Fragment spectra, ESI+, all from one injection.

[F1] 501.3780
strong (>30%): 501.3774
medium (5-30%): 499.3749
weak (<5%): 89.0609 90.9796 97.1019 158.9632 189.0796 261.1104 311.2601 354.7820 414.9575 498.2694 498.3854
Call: Best ion formula, uncertain: C26H54NaO7+. Another ion of the same compound would help confirm this. Observed at 7.0 min.

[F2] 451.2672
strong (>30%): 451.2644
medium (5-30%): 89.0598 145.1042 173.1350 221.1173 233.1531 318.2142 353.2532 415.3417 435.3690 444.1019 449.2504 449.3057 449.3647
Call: Best ion formula, uncertain: C23H40NaO7+. Another ion of the same compound would help confirm this. Observed at 7.0 min.

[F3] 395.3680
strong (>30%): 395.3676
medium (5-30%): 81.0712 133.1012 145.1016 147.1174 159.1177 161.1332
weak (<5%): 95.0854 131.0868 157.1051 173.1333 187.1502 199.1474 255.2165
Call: Best ion formula, uncertain: C29H47+. Observed at 7.0 min.

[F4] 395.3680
strong (>30%): 395.3681 [C29H47+ precursor]
medium (5-30%): 81.0702 [C6H9+] 133.1019 [C10H13+] 145.1013 [C11H13+] 147.1170 [C11H15+] 159.1179 173.1346
weak (<5%): 111.1174 [C8H15+] 131.0872 157.1012 [C12H13+] 161.1321 [C12H17+] 187.1487 [C14H19+] 199.1493 201.1633 [C15H21+]
Call: Best ion formula, uncertain: C29H47+. Class: Steroids and steroid derivatives. Observed at 7.0 min.
Chance of each structure: Ikshusterol, CCC(CCC(C)C1CCC2C3C(O)C=C4CC(O)CCC4(C)C3CCC12C)C(C)C as [M+H-2H2O]+ 0.19 | Stigmast-4-ene-3,6-diol, CCC(CCC(C)C1CCC2C3CC(O)C4=CC(O)CCC4(C)C3CCC12C)C(C)C as [M+H-2H2O]+ 0.04 | CCC(CCC(C)C1CCC2C3C=CC4=CC=CCC4(C)C3CCC12C)C(C)C as [M+H]+ 0.04 | not listed 0.73

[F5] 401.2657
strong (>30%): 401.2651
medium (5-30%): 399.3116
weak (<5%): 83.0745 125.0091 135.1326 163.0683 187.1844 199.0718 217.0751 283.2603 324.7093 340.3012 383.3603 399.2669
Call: Best ion formula, uncertain: C23H38NaO4+. Another ion of the same compound would help confirm this. Observed at 7.1 min.

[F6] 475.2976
strong (>30%): 251.0455 [C12H12O4P+] 307.1110 363.1726 [C20H28O4P+] 419.2354 [C24H36O4P+ (C4H8 lost)] 475.2957 [C28H44O4P+ precursor]
medium (5-30%): 142.9473 190.1029 252.0526 308.1119 364.1804 [C20H29O4P+•] 420.2384 472.3352 473.2658 473.3344
Call: Best ion formula, uncertain: C28H44O4P+. This scan alone may not settle the call. Observed at 7.1 min.
Chance of each structure for C28H43O4P [M+H]+: CC(C)(C)CC(C)(C)c1ccc(OP(=O)(O)Oc2ccc(C(C)(C)CC(C)(C)C)cc2)cc1 0.14 | bis(2,4-ditert-butylphenyl) hydrogen phosphate, CC(C)(C)c1ccc(OP(=O)(O)Oc2ccc(C(C)(C)C)cc2C(C)(C)C)c(C(C)(C)C)c1 0.05 | bis(4-octylphenyl) hydrogen phosphate, CCCCCCCCc1ccc(OP(=O)(O)Oc2ccc(CCCCCCCC)cc2)cc1 0.03 | not listed 0.78

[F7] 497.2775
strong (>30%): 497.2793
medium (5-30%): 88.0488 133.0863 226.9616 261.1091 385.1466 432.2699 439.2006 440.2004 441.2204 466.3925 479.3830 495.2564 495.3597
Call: Best ion formula, uncertain: C28H43NaO4P+. Another ion of the same compound would help confirm this. Observed at 7.1 min.

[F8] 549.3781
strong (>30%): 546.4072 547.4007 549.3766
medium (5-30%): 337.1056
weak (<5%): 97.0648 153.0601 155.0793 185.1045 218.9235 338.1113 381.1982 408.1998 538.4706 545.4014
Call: Best ion formula, uncertain: C32H53O7+. This scan alone may not settle the call. Some main peaks are unassigned, so the spectrum may be mixed. Observed at 7.1 min.

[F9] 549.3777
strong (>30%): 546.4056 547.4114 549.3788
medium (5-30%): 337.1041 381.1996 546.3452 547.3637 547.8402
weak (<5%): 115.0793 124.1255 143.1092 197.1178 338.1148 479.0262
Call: Best ion formula, uncertain: C32H53O7+. This scan alone may not settle the call. Some main peaks are unassigned, so the spectrum may be mixed. Observed at 7.1 min.

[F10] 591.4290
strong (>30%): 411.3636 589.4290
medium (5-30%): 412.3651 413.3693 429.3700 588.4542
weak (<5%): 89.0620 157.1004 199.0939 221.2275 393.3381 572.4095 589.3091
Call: Best ion formula, uncertain: C35H59O7+. Observed at 7.1 min.

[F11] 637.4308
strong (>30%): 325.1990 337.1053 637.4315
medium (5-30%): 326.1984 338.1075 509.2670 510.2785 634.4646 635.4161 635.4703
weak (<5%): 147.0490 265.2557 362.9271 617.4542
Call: Best ion formula, uncertain: C36H61O9+. Observed at 7.1 min.

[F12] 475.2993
strong (>30%): 251.0487 307.1088 [C16H20O4P+] 363.1736 [C20H28O4P+] 419.2335 [C24H36O4P+ (C4H8 lost)] 475.2963 [C28H44O4P+ precursor]
medium (5-30%): 252.0509 269.0580 308.1180 364.1724 365.1815 420.2409 [C24H37O4P+•] 455.3525 472.3346 473.3451
Call: [M+H]+ of C28H43O4P; best candidate, uncertain: bis(2,4-ditert-butylphenyl) hydrogen phosphate, CC(C)(C)c1ccc(OP(=O)(O)Oc2ccc(C(C)(C)C)cc2C(C)(C)C)c(C(C)(C)C)c1. Class: Organic phosphoric acids and derivatives. Observed at 7.1 min.
Chance of each structure for C28H43O4P [M+H]+: bis(2,4-ditert-butylphenyl) hydrogen phosphate, CC(C)(C)c1ccc(OP(=O)(O)Oc2ccc(C(C)(C)C)cc2C(C)(C)C)c(C(C)(C)C)c1 0.52 | not listed 0.48

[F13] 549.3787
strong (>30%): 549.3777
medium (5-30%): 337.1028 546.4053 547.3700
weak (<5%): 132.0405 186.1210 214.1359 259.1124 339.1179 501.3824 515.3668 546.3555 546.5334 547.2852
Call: Best ion formula, uncertain: C32H53O7+. Observed at 7.1 min.

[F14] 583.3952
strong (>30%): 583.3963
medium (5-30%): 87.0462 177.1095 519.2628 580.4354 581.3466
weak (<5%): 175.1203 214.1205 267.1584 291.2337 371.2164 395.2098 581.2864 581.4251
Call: Best ion formula, uncertain: C34H56NaO6+. Another ion of the same compound would help confirm this. Observed at 7.2 min.

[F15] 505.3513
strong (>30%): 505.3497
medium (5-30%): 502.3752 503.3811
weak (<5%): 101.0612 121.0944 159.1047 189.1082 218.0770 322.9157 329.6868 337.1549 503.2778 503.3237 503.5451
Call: Best ion formula, uncertain: C30H49O6+. This scan alone may not settle the call. Observed at 7.2 min.

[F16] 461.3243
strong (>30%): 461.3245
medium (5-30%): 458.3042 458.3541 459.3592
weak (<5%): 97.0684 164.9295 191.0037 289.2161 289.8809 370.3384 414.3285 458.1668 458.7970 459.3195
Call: Best ion formula, uncertain: C28H45O5+. This scan alone may not settle the call. Observed at 7.2 min.

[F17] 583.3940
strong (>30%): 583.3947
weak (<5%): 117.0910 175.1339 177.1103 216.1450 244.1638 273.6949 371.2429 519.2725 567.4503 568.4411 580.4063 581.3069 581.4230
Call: Best ion formula, uncertain: C34H56NaO6+. Another ion of the same compound would help confirm this. Observed at 7.2 min.

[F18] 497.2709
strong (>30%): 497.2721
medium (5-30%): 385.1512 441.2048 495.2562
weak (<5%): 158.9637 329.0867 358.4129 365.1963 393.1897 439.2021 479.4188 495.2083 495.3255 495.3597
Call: Best ion formula, uncertain: C28H42NaO4S+. This scan alone may not settle the call. Observed at 7.2 min.

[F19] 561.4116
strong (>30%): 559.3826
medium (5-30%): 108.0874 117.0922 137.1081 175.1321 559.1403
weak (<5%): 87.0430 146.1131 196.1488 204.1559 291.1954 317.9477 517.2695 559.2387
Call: Best ion formula, uncertain: C34H57O6+. This scan alone may not settle the call. Some main peaks are unassigned, so the spectrum may be mixed. Observed at 7.2 min.

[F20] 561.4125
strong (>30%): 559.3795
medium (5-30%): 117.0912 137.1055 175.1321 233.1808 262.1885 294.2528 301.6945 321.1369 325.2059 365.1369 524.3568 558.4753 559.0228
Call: Best ion formula, uncertain: C34H57O6+. This scan alone may not settle the call. Some main peaks are unassigned, so the spectrum may be mixed. Observed at 7.2 min.

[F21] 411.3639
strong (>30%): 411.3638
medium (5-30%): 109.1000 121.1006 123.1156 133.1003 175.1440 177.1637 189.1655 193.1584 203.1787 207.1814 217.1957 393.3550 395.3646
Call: Ion C29H47O+, likely [M+H]+ of C29H46O; structure open. Observed at 7.2 min.

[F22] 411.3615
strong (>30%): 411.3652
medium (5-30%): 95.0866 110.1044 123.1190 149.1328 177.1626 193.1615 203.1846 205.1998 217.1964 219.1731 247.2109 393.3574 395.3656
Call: By mass alone: 149.1328 C11H17+. Observed at 7.3 min.

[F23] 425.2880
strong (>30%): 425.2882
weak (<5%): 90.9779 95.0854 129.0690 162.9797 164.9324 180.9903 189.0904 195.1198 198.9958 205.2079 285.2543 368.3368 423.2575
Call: Best ion formula, uncertain: C22H42NaO6+. This scan alone may not settle the call. Observed at 7.3 min.

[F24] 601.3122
strong (>30%): 601.3111 [C28H51NaO10P+ precursor]
medium (5-30%): 259.0336 [C8H13NaO6P+] 315.0972 545.2499 [C24H43NaO10P+ (C4H8 lost)]
weak (<5%): 179.0692 [C10H11O3+] 316.1030 443.1882 471.1786 527.2438 528.2477 546.2505 599.3637 599.4180 599.4715
Call: Ion C28H51NaO10P+, likely [M+Na]+ of C28H51O10P; structure open. This scan alone may not settle the call. Observed at 7.3 min.

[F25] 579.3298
strong (>30%): 180.9910 235.0001 [C7H8O7P+] 262.9952 [C8H8O8P+] 449.1937 [C20H34O9P+] 579.3284 [C28H52O10P+ precursor]
medium (5-30%): 145.0062 188.9962 207.0052 [C6H8O6P+] 216.9887 [C7H6O6P+] 244.9875 319.0589 450.2009 [C20H35O9P+•] 505.2580 [C24H42O9P+ (C4H10O lost)] 523.2632 [C24H44O10P+ (C4H8 lost)]
Call: Best ion formula, uncertain: C28H52O10P+. Observed at 7.3 min.

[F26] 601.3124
strong (>30%): 601.3119 [C28H51NaO10P+ precursor]
medium (5-30%): 315.0975
weak (<5%): 177.0300 179.0682 [C8H12NaO3+] 213.0296 259.0352 316.0998 471.1749 [C20H33NaO9P+] 499.2444 501.2594 527.2385 [C24H41NaO9P+ (C4H10O lost)] 528.2390 545.2514 546.2526
Call: Ion C28H51NaO10P+, likely [M+Na]+ of C28H51O10P; structure open. Observed at 7.3 min.

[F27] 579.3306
strong (>30%): 180.9901 [C4H6O6P+] 235.0021 262.9957 449.1932 [C20H34O9P+] 505.2567 [C24H42O9P+ (C4H10O lost)] 579.3307 [C28H52O10P+ precursor]
medium (5-30%): 145.0045 [C5H6O3P+] 162.9803 188.9957 207.0046 [C6H8O6P+] 216.9903 [C7H6O6P+] 244.9856 [C8H6O7P+] 319.0572 523.2717
Call: Best ion formula, uncertain: C28H52O10P+. Observed at 7.3 min.

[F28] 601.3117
strong (>30%): 601.3114 [C28H51NaO10P+ precursor]
medium (5-30%): 315.0971 545.2474 [C24H43NaO10P+ (C4H8 lost)]
weak (<5%): 179.0683 [C8H12NaO3+] 259.0345 [C8H13NaO6P+] 316.0995 443.1792 [C19H33NaO8P+] 471.1743 [C20H33NaO9P+] 499.2449 500.2444 501.2573 [C23H43NaO8P+] 527.2393 [C24H41NaO9P+ (C4H10O lost)] 528.2423 546.2511
Call: Ion C28H51NaO10P+, likely [M+Na]+ of C28H51O10P; structure open. Observed at 7.3 min.

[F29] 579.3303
strong (>30%): 180.9902 [C4H6O6P+] 235.0000 [C7H8O7P+] 262.9959 449.1941 [C20H34O9P+] 505.2580 [C24H42O9P+ (C4H10O lost)] 579.3279 [C28H52O10P+ precursor]
medium (5-30%): 152.9950 [C3H6O5P+] 188.9931 216.9887 [C7H6O6P+] 219.0040 [C7H8O6P+] 244.9858 319.0558 450.1943 523.2678 [C24H44O10P+ (C4H8 lost)]
Call: Best ion formula, uncertain: C28H52O10P+. Observed at 7.3 min.

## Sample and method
Species: Homo sapiens
MS platform: maXis
Sample: material: feces
Project: Danone fermentation study
Repository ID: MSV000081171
